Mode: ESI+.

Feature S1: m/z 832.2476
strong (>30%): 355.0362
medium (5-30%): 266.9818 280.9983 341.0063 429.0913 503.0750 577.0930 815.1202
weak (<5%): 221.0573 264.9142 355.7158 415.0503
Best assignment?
Reads as siloxane background ion. This scan alone may not settle the call. Estimated probability 0.93. RT = 4193 s

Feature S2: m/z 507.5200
strong (>30%): 507.5175 [C34H67O2+ (precursor)]
medium (5-30%): 95.0864 [C7H11+] 97.1020 [C7H13+] 109.1021 [C8H13+] 453.4701 [C30H61O2+ (C4H6 lost)]
weak (<5%): 111.1178 [C8H15+] 123.1178 [C9H15+] 125.0972 [C8H13O+] 125.1333 [C9H17+] 135.1180 [C10H15+] 137.1335 [C10H17+] 149.1338 [C11H17+] 153.1285 [C10H17O+] 433.4435 [C30H57O+ (C4H10O lost)]
Which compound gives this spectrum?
Ion formula probably C34H67O2+. Estimated probability 0.52. RT = 4198 s

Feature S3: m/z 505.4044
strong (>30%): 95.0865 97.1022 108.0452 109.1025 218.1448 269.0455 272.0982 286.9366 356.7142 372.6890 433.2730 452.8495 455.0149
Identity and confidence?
Ion formula probably C30H53N2O4+. This scan alone may not settle the call. RT = 4207 s

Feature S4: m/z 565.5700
strong (>30%): 281.2977 [C18H37N2+] 282.2814 [C18H36NO+] 299.3084 [C18H39N2O+] 309.3290 [C20H41N2+] 310.3129 [C20H40NO+] 327.3395 [C20H43N2O+]
weak (<5%): 95.0864 97.1021 109.1023 111.1181 123.1181 547.5621
Annotation?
Likely N-[2-(hexadecanoylamino)ethyl]octadecanamide, CCCCCCCCCCCCCCCCCC(=O)NCCNC(=O)CCCCCCCCCCCCCCC or a close isomer (C36H72N2O2, [M+H]+). Class: Fatty Acyls. Estimated probability 0.73. RT = 4212 s.
Possible structures for C36H72N2O2 [M+H]+ (probability): N-[2-(hexadecanoylamino)ethyl]octadecanamide, CCCCCCCCCCCCCCCCCC(=O)NCCNC(=O)CCCCCCCCCCCCCCC 73%; none of these 27%

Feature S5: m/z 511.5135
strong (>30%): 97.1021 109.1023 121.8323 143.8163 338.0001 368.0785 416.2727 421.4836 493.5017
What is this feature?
Ion formula probably C33H67O3+. RT = 4215 s

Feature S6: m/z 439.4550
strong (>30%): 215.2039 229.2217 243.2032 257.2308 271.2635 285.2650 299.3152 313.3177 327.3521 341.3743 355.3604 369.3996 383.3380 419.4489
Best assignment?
Ion formula C29H59O2+; adduct and structure open. This scan alone may not settle the call. Much of the strong signal is not assigned to this ion. RT = 4218 s

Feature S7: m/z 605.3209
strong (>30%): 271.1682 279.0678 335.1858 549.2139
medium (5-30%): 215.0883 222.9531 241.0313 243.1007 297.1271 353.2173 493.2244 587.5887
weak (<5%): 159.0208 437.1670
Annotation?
Ion formula C33H51O6P2+; adduct and structure open. This scan alone may not settle the call. RT = 4234 s

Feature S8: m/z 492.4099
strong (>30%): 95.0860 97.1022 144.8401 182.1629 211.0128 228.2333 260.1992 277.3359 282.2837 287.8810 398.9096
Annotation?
Ion formula probably C30H54NO4+. RT = 4238 s

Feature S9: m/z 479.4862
strong (>30%): 425.4382 [C28H57O2+ (C4H6 lost)] 479.4864 [C32H63O2+ (precursor)]
medium (5-30%): 95.0863 [C7H11+] 97.1020 [C7H13+] 109.1020 [C8H13+] 111.1177 [C8H15+] 123.1177 [C9H15+]
weak (<5%): 125.1334 [C9H17+] 135.1178 [C10H15+] 137.1334 [C10H17+] 139.1125 [C9H15O+] 149.1336 [C11H17+] 153.1286 [C10H17O+] 423.2104
Which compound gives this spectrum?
Ion formula probably C32H63O2+. Estimated probability 0.58. RT = 4239 s

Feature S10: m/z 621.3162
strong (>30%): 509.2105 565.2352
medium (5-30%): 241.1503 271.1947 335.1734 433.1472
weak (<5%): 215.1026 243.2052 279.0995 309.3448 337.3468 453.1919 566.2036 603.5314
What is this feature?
Ion formula C33H51O7P2+; adduct and structure open. This scan alone may not settle the call. Much of the strong signal is not assigned to this ion. RT = 4244 s

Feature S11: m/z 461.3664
strong (>30%): 149.0244 [C8H5O3+]
medium (5-30%): 100.0604 102.1133 109.1018 [C8H13+] 121.1021 [C9H13+] 123.1184 [C9H15+] 221.2066 305.0550 305.9865 331.0742 455.8557
What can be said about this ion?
Ion formula probably C29H49O4+. This scan alone may not settle the call. Estimated probability 0.79. RT = 4246 s.
Possible structures for C29H48O4 [M+H]+ (probability): 1-O-decyl 2-O-undecyl benzene-1,2-dicarboxylate, CCCCCCCCCCCOC(=O)c1ccccc1C(=O)OCCCCCCCCCC 19%; 1-O-decyl 2-O-(9-methyldecyl) benzene-1,2-dicarboxylate, CCCCCCCCCCOC(=O)c1ccccc1C(=O)OCCCCCCCCC(C)C 6%; 2-O-(8-methylnonyl) 1-O-undecyl benzene-1,2-dicarboxylate, CCCCCCCCCCCOC(=O)c1ccccc1C(=O)OCCCCCCCC(C)C 4%; none of these 71%

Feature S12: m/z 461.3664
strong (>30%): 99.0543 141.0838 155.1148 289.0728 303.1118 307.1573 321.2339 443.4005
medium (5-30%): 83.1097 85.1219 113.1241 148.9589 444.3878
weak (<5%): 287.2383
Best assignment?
Ion formula C29H49O4+; adduct and structure open. This scan alone may not settle the call. Much of the strong signal is not assigned to this ion. RT = 4248 s

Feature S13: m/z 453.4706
strong (>30%): 97.1020 [C7H13+] 103.0762 [C5H11O2+] 139.1128 [C9H15O+] 453.4701 [C30H61O2+ (precursor)]
medium (5-30%): 95.0864 [C7H11+] 109.1021 [C8H13+] 117.0920 [C6H13O2+] 121.1021 [C9H13+] 125.0971 [C8H13O+] 135.1179 [C10H15+] 149.1336 [C11H17+] 153.1286 [C10H17O+] 163.1496 [C12H19+] 167.1444 [C11H19O+]
Identity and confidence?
Tentatively methyl nonacosanoate, CCCCCCCCCCCCCCCCCCCCCCCCCCCCC(=O)OC or a related isomer (C30H60O2, [M+H]+). Class: Fatty Acyls. Estimated probability 0.51. RT = 4251 s.
Possible structures for C30H60O2 [M+H]+ (probability): methyl nonacosanoate, CCCCCCCCCCCCCCCCCCCCCCCCCCCCC(=O)OC 37%; ethyl octacosanoate, CCCCCCCCCCCCCCCCCCCCCCCCCCCC(=O)OCC 6%; Octyl docosanoate, CCCCCCCCCCCCCCCCCCCCCC(=O)OCCCCCCCC 4%; none of these 53%

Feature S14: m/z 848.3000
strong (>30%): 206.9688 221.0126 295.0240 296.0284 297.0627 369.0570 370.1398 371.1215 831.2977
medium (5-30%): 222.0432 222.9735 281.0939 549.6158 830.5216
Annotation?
Reads as siloxane background ion. This scan alone may not settle the call. Estimated probability 0.93. RT = 4254 s

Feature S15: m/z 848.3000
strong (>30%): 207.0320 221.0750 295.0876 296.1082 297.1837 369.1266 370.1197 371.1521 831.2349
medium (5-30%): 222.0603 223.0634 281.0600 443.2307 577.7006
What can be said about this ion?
Reads as siloxane background ion. This scan alone may not settle the call. Estimated probability 0.93. RT = 4255 s

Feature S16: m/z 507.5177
strong (>30%): 453.4700 [C30H61O2+ (C4H6 lost)] 507.5179 [C34H67O2+ (precursor)]
medium (5-30%): 95.0864 [C7H11+] 97.1020 [C7H13+] 109.1021 [C8H13+] 111.1178 [C8H15+] 123.1178 [C9H15+]
weak (<5%): 125.1335 [C9H17+] 137.1335 [C10H17+] 139.1128 [C9H15O+] 149.1337 [C11H17+] 153.1286 [C10H17O+] 167.1444 [C11H19O+] 433.4439 [C30H57O+ (C4H10O lost)]
Best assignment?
Ion formula probably C34H67O2+. Estimated probability 0.52. RT = 4257 s

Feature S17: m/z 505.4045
strong (>30%): 108.0451 [C6H6NO+] 109.1025 [C8H13+]
medium (5-30%): 95.0872 [C7H11+] 97.1016 [C7H13+] 144.1551 153.0819 274.0088 296.9603 304.2995 325.1631 335.1567
Identity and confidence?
Ion formula probably C30H53N2O4+. Estimated probability 0.51. RT = 4273 s

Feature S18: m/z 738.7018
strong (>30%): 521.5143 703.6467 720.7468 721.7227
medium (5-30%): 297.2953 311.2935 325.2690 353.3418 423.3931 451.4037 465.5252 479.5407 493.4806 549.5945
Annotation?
Ion formula probably C46H92NO5+. This scan alone may not settle the call. RT = 4286 s

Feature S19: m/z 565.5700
strong (>30%): 281.2975 [C18H37N2+] 282.2813 [C18H36NO+] 299.3082 [C18H39N2O+] 309.3288 [C20H41N2+] 310.3127 [C20H40NO+] 327.3393 [C20H43N2O+]
weak (<5%): 95.0865 97.1021 109.1020 111.1177 547.5631
Identity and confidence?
Likely N-[2-(hexadecanoylamino)ethyl]octadecanamide, CCCCCCCCCCCCCCCCCC(=O)NCCNC(=O)CCCCCCCCCCCCCCC or a close isomer (C36H72N2O2, [M+H]+). Class: Fatty Acyls. Estimated probability 0.72. RT = 4287 s.
Possible structures for C36H72N2O2 [M+H]+ (probability): N-[2-(hexadecanoylamino)ethyl]octadecanamide, CCCCCCCCCCCCCCCCCC(=O)NCCNC(=O)CCCCCCCCCCCCCCC 72%; none of these 28%

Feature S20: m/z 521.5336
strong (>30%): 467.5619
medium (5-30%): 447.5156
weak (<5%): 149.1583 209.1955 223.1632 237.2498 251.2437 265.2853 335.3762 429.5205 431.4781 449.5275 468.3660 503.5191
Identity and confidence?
Reads as inorganic or metal-containing ion. Estimated probability 0.80. RT = 4290 s

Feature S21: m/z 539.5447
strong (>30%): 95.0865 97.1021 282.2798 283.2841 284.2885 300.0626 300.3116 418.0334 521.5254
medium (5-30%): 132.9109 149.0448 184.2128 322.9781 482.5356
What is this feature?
Fragments with one fitting formula: 97.1021 C7H13+, 95.0865 C7H11+. RT = 4290 s

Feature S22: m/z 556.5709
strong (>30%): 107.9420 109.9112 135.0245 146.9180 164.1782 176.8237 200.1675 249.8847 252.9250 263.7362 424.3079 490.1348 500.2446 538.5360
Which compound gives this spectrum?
Ion formula probably C35H74NO3+. This scan alone may not settle the call. RT = 4297 s

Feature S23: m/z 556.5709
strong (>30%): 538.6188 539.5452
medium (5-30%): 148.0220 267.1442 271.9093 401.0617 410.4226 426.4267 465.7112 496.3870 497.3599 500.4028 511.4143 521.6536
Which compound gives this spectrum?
Ion formula probably C35H74NO3+. RT = 4298 s

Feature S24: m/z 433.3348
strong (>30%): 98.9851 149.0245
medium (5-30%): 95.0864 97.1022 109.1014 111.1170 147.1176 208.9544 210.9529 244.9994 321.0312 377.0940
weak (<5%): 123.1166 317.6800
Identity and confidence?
Fragments with one fitting formula: 147.1176 C11H15+, 97.1022 C7H13+, 95.0864 C7H11+. RT = 4300 s

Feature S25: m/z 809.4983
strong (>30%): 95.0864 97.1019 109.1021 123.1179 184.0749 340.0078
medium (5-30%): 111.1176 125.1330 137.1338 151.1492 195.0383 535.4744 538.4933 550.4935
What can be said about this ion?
Fragments with one fitting formula: 151.1492 C11H19+, 137.1338 C10H17+, 125.1330 C9H17+, 123.1179 C9H15+, 111.1176 C8H15+, 109.1021 C8H13+, 97.1019 C7H13+, 95.0864 C7H11+. RT = 4302 s

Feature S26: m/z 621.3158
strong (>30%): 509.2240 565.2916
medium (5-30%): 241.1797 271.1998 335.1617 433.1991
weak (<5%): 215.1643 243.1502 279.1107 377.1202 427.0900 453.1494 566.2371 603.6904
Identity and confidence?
Ion formula C33H51O7P2+; adduct and structure open. This scan alone may not settle the call. Much of the strong signal is not assigned to this ion. RT = 4311 s

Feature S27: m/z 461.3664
strong (>30%): 149.0244 [C8H5O3+]
medium (5-30%): 95.0864 [C7H11+] 97.1020 [C7H13+] 111.1173 [C8H15+] 135.1184 [C10H15+] 137.1325 154.8102 193.8741 202.1063 256.7638 294.3416 414.6855 443.4615
Identity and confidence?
Ion formula probably C29H49O4+. Class: Benzene and substituted derivatives. Estimated probability 0.82. RT = 4313 s.
Possible structures for C29H48O4 [M+H]+ (probability): 2-henicosoxycarbonylbenzoic acid, CCCCCCCCCCCCCCCCCCCCCOC(=O)c1ccccc1C(=O)O 10%; 1-O-decyl 2-O-undecyl benzene-1,2-dicarboxylate, CCCCCCCCCCCOC(=O)c1ccccc1C(=O)OCCCCCCCCCC 7%; none of these 83%

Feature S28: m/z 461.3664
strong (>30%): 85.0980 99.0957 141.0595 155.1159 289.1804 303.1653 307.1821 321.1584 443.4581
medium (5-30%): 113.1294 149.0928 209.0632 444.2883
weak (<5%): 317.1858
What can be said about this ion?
Ion formula probably C29H49O4+. This scan alone may not settle the call. Much of the strong signal is not assigned to this ion. RT = 4315 s

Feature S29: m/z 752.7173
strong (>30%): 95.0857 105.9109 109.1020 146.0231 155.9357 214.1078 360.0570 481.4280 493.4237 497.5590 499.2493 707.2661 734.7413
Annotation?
Ion formula probably C47H94NO5+. This scan alone may not settle the call. RT = 4316 s

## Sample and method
Species: Mus musculus
Mass spectrometer: LTQ Orbitrap Velos
Preparation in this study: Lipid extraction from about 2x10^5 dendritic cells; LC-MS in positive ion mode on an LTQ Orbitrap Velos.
Material: dendritic cells
Method: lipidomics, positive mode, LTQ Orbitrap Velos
Time: 24 h
Treatment: West Nile virus wild type (WNV-NY)
Study: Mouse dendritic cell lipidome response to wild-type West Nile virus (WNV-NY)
